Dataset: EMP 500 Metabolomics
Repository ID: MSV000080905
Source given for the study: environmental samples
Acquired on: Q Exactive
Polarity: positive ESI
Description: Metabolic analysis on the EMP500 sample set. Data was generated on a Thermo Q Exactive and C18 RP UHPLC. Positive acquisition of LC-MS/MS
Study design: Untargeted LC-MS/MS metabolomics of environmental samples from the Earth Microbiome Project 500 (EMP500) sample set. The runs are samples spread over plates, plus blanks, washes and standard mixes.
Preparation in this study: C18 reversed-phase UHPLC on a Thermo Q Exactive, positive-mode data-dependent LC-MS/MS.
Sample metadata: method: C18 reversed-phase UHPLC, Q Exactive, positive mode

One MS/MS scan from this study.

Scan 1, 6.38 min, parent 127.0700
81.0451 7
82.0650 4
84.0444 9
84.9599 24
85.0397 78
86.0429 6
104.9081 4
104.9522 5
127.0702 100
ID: Formula: undetermined. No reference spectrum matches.
